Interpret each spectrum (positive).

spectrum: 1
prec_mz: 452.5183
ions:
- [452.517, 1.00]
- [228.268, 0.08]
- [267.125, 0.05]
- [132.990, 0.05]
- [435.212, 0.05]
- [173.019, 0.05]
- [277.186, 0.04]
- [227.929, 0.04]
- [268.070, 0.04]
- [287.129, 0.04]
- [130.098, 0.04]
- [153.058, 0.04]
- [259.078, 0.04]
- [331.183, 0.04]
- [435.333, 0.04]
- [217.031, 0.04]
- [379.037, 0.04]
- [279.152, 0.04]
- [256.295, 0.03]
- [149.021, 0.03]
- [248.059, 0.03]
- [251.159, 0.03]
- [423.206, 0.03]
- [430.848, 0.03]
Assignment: Best ion formula, uncertain: C31H66N+. Retention time: 769 s.

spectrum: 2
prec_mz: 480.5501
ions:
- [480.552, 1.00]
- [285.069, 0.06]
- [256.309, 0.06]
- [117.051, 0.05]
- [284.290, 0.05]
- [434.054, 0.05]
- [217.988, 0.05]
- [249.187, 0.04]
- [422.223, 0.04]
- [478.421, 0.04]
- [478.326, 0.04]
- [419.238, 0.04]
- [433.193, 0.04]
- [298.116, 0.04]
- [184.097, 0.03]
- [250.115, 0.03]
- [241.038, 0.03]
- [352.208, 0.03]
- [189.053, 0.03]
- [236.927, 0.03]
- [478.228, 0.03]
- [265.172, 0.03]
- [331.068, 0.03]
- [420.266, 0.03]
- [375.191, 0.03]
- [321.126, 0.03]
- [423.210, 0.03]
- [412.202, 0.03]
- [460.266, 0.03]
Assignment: Best ion formula, uncertain: C33H70N+. A better scan would help confirm this. Retention time: 785 s.

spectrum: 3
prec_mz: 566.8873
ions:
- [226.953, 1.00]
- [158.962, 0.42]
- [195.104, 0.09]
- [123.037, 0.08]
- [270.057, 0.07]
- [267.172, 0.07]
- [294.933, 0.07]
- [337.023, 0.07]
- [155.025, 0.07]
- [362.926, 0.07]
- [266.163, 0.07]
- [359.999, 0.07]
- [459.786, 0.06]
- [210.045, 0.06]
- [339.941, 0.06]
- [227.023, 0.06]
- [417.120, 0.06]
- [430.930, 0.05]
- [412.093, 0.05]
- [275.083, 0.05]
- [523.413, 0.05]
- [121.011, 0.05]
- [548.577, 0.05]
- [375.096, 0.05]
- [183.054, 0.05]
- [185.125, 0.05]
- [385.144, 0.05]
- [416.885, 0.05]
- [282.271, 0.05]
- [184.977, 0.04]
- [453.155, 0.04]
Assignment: Likely inorganic or metal-containing ion. A better scan would help confirm this. Estimated probability 0.78. Retention time: 791 s.

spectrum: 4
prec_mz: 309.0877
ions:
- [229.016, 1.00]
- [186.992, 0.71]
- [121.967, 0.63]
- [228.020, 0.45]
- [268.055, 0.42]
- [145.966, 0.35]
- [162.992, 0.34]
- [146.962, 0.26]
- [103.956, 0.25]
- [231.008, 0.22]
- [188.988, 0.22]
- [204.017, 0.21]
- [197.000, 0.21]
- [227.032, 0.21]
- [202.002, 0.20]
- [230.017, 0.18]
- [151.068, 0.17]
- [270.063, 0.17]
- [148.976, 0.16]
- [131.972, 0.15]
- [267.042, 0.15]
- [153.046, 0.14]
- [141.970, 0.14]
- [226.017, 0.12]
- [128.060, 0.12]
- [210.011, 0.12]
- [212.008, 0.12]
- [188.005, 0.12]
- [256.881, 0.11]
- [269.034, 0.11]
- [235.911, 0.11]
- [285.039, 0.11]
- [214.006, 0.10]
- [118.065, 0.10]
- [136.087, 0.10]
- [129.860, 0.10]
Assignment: Precursor loses C3H6 to 267.042. Small ions: 118.065 C8H8N+. Formula: undetermined. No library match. Retention time: 794 s.

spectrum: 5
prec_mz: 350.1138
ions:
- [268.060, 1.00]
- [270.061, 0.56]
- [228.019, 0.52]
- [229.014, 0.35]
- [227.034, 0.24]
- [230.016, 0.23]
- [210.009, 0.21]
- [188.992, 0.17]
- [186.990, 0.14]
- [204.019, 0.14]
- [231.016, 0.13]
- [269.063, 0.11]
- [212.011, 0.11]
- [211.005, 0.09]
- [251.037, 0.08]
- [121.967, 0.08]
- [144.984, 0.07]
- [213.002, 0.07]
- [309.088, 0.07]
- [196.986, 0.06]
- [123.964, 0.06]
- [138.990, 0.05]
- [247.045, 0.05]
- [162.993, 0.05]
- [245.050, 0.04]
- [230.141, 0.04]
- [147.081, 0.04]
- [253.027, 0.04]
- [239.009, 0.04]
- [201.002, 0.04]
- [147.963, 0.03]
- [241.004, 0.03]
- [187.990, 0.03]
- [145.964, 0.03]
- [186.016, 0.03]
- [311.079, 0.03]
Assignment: Likely metal adduct ion. Estimated probability 0.51. Retention time: 795 s.

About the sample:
Sample origin: Homo sapiens
MS platform: maXis
Run details: blank injection
Sample: extract: ethyl acetate and methanol; clinical group: cystic fibrosis; material: sputum; method: Bruker maXis Impact II, C18 reversed-phase LC-MS/MS
Study: Longitudinal CF Sputum Samples
MassIVE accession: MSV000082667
